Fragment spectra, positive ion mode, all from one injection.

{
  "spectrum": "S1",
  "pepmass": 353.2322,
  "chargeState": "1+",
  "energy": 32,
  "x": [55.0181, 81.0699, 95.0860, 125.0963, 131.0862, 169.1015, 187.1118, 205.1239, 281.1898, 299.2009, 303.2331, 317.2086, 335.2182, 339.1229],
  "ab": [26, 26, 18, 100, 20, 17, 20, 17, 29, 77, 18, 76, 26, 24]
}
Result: Precursor loses 3 H2O to 299.2009. By mass alone: 131.0862 C10H11+, 125.0963 C8H13O+, 95.0860 C7H11+, 81.0699 C6H9+, 55.0181 C3H3O+. tR 11.9 min.

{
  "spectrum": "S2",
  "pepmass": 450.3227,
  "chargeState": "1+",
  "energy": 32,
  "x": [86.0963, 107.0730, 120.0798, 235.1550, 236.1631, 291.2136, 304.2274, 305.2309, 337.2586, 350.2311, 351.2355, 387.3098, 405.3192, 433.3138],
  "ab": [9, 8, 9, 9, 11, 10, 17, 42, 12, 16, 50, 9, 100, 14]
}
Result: The ion is C26H44NO5+. A better scan would help confirm this. Much of the strong signal is not assigned to this ion. tR 11.9 min.

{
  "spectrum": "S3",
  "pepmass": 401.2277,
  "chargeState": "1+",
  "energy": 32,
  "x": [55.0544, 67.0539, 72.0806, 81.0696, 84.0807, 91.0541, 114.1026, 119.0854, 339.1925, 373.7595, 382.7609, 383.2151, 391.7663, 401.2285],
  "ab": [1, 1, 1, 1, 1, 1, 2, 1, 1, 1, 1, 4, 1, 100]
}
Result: By mass alone: 119.0854 C9H11+, 114.1026 C5H12N3+, 91.0541 C7H7+, 84.0807 C5H10N+, 81.0696 C6H9+, 72.0806 C4H10N+, 67.0539 C5H7+, 55.0544 C4H7+. tR 11.9 min.

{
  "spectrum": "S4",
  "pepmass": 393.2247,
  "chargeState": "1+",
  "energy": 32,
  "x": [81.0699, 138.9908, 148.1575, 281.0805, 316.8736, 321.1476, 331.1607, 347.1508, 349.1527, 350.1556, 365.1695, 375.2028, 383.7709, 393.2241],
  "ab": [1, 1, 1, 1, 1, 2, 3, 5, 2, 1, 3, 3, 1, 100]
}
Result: The ion is C20H34NaO6+. A better scan would help confirm this. tR 11.9 min.

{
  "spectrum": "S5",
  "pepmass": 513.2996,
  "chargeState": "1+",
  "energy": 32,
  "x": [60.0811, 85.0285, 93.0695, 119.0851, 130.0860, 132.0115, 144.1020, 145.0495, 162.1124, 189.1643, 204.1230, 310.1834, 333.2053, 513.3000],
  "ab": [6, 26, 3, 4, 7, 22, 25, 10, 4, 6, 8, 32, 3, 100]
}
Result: Formula candidates: C26H45N2O6S+ (97% of fragment height). If C26H45N2O6S+: peaks explained: 333.2053 C20H29O4+, 310.1834 C17H28NO2S+, 204.1230 C9H18NO4+, 189.1643 C14H21+, 162.1124 C7H16NO3+, 145.0495 C6H9O4+, 144.1020 C7H14NO2+, 132.0115 C4H6NO2S+, 130.0860 C6H12NO2+, 119.0851 C9H11+, 93.0695 C7H9+, 85.0285 C4H5O2+, 60.0811 C3H10N+. tR 11.9 min.

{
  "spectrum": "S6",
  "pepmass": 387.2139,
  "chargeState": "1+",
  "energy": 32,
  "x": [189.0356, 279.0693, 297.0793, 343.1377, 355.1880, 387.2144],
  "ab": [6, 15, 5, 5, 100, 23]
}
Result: The ion is C21H32NaO5+. A better scan would help confirm this. tR 11.9 min.
Fragment ions: 387.2144 = C21H32NaO5+ (precursor) | 355.1880 = C20H28NaO4+ loss of CH4O

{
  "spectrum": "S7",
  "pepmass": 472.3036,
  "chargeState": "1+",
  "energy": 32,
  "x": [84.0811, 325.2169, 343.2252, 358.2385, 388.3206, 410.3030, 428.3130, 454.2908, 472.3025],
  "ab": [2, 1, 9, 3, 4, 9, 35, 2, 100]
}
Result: Likely formula C26H43NO5 ([M+Na]+, ion C26H43NNaO5+). tR 11.9 min.
Fragment ions: 472.3025 = C26H43NNaO5+ (precursor) | 428.3130 = C25H43NNaO3+ loss of CO2 | 410.3030 = C25H41NNaO2+ loss of CH2O3 | 388.3206 = C25H42NO2+ loss of CHNaO3 | 358.2385 = C22H32NO3+ | 343.2252 = C20H32NaO3+ | 84.0811 = C5H10N+

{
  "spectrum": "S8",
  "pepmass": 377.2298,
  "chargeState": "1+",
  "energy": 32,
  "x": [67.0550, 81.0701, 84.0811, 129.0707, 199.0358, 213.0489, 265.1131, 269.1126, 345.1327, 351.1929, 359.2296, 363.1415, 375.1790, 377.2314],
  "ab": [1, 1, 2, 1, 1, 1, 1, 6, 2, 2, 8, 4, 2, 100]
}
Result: By mass alone: 84.0811 C5H10N+, 81.0701 C6H9+. tR 11.9 min.

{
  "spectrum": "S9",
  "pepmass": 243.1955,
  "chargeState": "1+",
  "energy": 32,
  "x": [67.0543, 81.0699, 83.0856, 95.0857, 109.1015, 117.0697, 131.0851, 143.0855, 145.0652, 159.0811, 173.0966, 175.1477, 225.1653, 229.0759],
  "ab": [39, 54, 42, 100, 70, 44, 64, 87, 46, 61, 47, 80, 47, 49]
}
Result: Tentative composition C14H27O3+. tR 11.9 min.
Fragment ions: 175.1477 = C13H19+ loss of CH8O3 | 131.0851 = C10H11+ | 117.0697 = C9H9+ | 109.1015 = C8H13+ | 95.0857 = C7H11+ | 83.0856 = C6H11+ | 81.0699 = C6H9+ | 67.0543 = C5H7+

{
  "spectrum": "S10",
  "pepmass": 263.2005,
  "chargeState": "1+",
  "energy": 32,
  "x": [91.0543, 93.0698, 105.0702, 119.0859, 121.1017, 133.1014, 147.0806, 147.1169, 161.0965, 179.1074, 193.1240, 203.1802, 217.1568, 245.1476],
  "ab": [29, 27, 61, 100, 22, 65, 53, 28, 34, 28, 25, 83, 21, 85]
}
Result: Precursor loses C2H4O2 to 203.1802. By mass alone: 147.1169 C11H15+, 133.1014 C10H13+, 121.1017 C9H13+, 119.0859 C9H11+, 105.0702 C8H9+, 93.0698 C7H9+, 91.0543 C7H7+. tR 11.9 min.

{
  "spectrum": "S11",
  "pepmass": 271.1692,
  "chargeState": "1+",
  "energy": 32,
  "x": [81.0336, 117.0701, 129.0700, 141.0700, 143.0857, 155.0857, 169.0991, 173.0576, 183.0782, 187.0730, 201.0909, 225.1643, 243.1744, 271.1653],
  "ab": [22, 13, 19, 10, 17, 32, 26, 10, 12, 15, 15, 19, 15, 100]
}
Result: Precursor loses CO to 243.1744, CH2O2 to 225.1643. By mass alone: 155.0857 C12H11+, 143.0857 C11H11+, 141.0700 C11H9+, 129.0700 C10H9+, 117.0701 C9H9+, 81.0336 C5H5O+. tR 12.0 min.

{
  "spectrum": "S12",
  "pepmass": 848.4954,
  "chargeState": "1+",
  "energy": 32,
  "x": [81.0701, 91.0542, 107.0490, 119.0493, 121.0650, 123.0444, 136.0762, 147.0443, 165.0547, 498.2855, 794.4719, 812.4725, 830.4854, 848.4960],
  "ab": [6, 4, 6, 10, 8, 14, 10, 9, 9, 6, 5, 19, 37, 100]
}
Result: Precursor loses H2O to 830.4854. By mass alone: 136.0762 C8H10NO+, 123.0444 C7H7O2+, 121.0650 C8H9O+, 107.0490 C7H7O+, 91.0542 C7H7+, 81.0701 C6H9+. tR 12.0 min.

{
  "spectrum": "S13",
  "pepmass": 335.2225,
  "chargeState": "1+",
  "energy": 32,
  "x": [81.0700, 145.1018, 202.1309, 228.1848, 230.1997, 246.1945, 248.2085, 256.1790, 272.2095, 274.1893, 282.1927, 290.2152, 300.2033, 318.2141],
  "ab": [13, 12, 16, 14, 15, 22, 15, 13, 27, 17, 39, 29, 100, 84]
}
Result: By mass alone: 145.1018 C11H13+, 81.0700 C6H9+. tR 12.0 min.

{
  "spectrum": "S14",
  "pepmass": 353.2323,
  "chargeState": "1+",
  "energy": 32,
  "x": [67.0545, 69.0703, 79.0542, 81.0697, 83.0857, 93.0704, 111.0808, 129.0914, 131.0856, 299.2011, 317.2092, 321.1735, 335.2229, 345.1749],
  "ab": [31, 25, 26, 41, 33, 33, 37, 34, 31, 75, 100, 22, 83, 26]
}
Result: The ion is C20H33O5+. tR 12.0 min.
Fragment ions: 335.2229 = C20H31O4+ loss of H2O | 299.2011 = C20H27O2+ loss of 3 H2O | 131.0856 = C10H11+ | 129.0914 = C7H13O2+ | 111.0808 = C7H11O+ | 93.0704 = C7H9+ | 83.0857 = C6H11+ | 81.0697 = C6H9+ | 79.0542 = C6H7+ | 69.0703 = C5H9+ | 67.0545 = C5H7+

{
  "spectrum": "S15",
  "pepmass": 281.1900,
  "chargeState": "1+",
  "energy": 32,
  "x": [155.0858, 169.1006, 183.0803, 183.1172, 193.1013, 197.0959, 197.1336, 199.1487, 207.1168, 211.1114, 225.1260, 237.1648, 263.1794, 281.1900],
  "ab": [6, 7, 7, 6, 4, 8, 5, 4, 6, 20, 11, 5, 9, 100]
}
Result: [M+H-2H2O]+ of C20H28O3; a weak lead is 15-deoxy-PGJ2, CCCCCC=CC=C1C(=O)C=CC1CC=CCCCC(=O)O or something close to it. tR 12.0 min.
Candidates for C20H28O3 [M+H-2H2O]+, with the chance of each: 15-deoxy-PGJ2, CCCCCC=CC=C1C(=O)C=CC1CC=CCCCC(=O)O 0.21 | not listed 0.79
Fragment ions: 281.1900 = C20H25O+ (precursor) | 263.1794 = C20H23+ loss of H2O | 237.1648 = C18H21+ loss of C2H4O | 211.1114 = C15H15O+ loss of C5H10 | 207.1168 = C16H15+ loss of C4H10O | 199.1487 = C15H19+ loss of C5H6O | 197.1336 = C15H17+ loss of C5H8O | 197.0959 = C14H13O+ loss of C6H12 | 193.1013 = C15H13+ loss of C5H12O | 183.1172 = C14H15+ loss of C6H10O | 183.0803 = C13H11O+ loss of C7H14 | 169.1006 = C13H13+ | 155.0858 = C12H11+

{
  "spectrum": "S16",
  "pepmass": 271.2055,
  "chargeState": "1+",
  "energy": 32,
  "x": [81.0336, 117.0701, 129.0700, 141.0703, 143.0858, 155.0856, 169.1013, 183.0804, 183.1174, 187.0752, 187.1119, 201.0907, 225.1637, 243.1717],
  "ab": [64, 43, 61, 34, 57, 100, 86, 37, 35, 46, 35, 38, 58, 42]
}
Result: Precursor loses C2H6O to 225.1637. Formula candidates: C19H27O+ (73% of fragment height). If C19H27O+: main product ions: 225.1637 C17H21+, 187.1119 C13H15O+, 183.1174 C14H15+, 169.1013 C13H13+, 155.0856 C12H11+, 143.0858 C11H11+, 141.0703 C11H9+, 129.0700 C10H9+, 117.0701 C9H9+, 81.0336 C5H5O+. The spectrum may be mixed. tR 12.0 min.

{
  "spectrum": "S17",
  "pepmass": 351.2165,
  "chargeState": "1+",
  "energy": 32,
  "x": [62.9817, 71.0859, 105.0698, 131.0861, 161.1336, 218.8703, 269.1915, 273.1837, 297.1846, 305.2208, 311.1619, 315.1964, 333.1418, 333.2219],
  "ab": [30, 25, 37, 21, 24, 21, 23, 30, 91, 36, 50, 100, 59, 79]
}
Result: The ion is C20H31O5+. tR 12.0 min.

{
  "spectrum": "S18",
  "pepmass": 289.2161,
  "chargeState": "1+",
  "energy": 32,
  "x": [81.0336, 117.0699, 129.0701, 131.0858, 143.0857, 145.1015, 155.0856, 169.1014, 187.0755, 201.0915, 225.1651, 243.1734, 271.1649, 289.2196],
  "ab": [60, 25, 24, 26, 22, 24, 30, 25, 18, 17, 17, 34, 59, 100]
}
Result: Precursor loses C2H6O to 243.1734. By mass alone: 145.1015 C11H13+, 143.0857 C11H11+, 131.0858 C10H11+, 129.0701 C10H9+, 117.0699 C9H9+, 81.0336 C5H5O+. The spectrum may be mixed. tR 12.0 min.

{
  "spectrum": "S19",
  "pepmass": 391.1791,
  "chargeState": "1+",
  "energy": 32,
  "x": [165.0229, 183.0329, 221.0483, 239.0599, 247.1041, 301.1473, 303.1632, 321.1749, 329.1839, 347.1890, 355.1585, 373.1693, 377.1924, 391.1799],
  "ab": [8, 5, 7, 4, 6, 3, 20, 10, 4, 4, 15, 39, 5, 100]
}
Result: Likely metal adduct ion. tR 12.0 min.

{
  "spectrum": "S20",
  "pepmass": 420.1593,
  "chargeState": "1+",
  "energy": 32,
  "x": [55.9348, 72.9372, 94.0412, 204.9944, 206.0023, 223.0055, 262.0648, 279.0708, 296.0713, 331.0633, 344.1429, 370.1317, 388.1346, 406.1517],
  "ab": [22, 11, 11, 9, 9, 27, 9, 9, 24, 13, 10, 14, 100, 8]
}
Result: Reads as iron adduct ion (FeC18H35NO4Cl+). tR 12.0 min.

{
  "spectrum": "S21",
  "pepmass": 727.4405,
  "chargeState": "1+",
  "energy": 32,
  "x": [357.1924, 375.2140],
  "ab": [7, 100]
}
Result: Tentative composition C40H64NaO10+. A better scan would help confirm this. tR 12.0 min.
Fragment ions: 375.2140 = C20H32NaO5+ | 357.1924 = C18H29O7+

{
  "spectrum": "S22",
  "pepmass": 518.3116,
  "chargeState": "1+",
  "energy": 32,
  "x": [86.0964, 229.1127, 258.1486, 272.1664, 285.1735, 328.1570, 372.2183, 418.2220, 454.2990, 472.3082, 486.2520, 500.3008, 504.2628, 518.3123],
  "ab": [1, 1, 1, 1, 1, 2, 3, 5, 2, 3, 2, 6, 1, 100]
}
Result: Tentative composition C29H44NO7+. tR 12.0 min.
Fragment ions: 518.3123 = C29H44NO7+ (precursor) | 500.3008 = C29H42NO6+ loss of H2O | 418.2220 = C23H32NO6+ | 372.2183 = C22H30NO4+ | 285.1735 = C18H23NO2+• | 258.1486 = C16H20NO2+ | 86.0964 = C5H12N+

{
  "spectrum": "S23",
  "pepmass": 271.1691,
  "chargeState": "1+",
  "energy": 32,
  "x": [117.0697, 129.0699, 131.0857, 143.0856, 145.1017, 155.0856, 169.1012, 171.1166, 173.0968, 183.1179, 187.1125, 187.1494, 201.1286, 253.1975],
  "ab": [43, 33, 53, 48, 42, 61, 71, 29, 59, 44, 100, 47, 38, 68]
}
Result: Tentative composition C18H23O2+. Possibly formed in the source. The spectrum may be mixed. tR 12.0 min.
Fragment ions: 201.1286 = C14H17O+ loss of C4H6O | 187.1125 = C13H15O+ loss of C5H8O | 183.1179 = C14H15+ loss of C4H8O2 | 173.0968 = C12H13O+ loss of C6H10O | 171.1166 = C13H15+ | 169.1012 = C13H13+ | 155.0856 = C12H11+ | 145.1017 = C11H13+ | 143.0856 = C11H11+ | 131.0857 = C10H11+ | 129.0699 = C10H9+ | 117.0697 = C9H9+

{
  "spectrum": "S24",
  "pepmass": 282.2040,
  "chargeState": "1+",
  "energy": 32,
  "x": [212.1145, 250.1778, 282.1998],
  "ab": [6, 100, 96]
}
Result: Precursor loses CH4O to 250.1778. tR 12.0 min.

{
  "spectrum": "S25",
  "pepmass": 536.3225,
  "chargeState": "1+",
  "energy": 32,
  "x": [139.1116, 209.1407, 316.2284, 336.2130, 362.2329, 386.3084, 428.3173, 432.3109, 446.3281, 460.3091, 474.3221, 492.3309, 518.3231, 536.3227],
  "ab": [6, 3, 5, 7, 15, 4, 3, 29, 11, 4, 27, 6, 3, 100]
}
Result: Tentative composition C29H46NO8+. Another ion of the same compound would help confirm this. tR 12.0 min.
Fragment ions: 536.3227 = C29H46NO8+ (precursor) | 492.3309 = C28H46NO6+ loss of CO2 | 474.3221 = C28H44NO5+ loss of CH2O3 | 446.3281 = C27H44NO4+ loss of C2H2O4 | 432.3109 = C26H42NO4+ | 428.3173 = C27H42NO3+ | 362.2329 = C21H32NO4+ | 316.2284 = C20H30NO2+ | 139.1116 = C9H15O+

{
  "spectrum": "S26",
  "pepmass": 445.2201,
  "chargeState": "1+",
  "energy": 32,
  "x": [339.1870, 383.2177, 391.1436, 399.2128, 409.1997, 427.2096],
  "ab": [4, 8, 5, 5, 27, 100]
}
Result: Precursor loses H2O to 427.2096, 2 H2O to 409.1997. tR 12.0 min.

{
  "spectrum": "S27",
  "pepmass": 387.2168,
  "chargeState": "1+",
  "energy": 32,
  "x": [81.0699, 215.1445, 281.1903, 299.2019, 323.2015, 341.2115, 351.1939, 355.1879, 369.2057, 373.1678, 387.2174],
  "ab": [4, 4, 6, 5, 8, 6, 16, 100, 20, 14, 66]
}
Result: Tentative composition C23H31O5+. A better scan would help confirm this. tR 12.0 min.

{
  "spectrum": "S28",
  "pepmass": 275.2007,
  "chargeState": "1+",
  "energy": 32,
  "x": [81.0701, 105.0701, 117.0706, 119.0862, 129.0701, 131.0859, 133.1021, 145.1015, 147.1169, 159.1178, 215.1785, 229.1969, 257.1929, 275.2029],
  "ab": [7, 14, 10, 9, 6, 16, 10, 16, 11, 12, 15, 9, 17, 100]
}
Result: By mass alone: 147.1169 C11H15+, 145.1015 C11H13+, 131.0859 C10H11+, 129.0701 C10H9+, 119.0862 C9H11+, 117.0706 C9H9+, 105.0701 C8H9+, 81.0701 C6H9+. tR 12.0 min.

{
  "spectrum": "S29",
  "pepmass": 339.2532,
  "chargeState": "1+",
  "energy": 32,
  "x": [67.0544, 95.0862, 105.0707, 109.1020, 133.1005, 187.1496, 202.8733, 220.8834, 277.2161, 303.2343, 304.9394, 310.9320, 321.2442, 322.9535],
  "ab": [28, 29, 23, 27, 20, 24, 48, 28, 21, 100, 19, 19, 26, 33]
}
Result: The ion is C20H35O4+. tR 12.0 min.

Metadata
Sample origin: Homo sapiens
Acquired on: Thermo Q Exactive HF-X Orbitrap
Birth outcome: Live birth
Clinical group: low semen quality
Material: seminal plasma
Run details: chromatography: Reversed phase; Acquity UPLC HSS T3 C18 (100 x 2.1mm, 1.8um); seminal quality: LSQ
Data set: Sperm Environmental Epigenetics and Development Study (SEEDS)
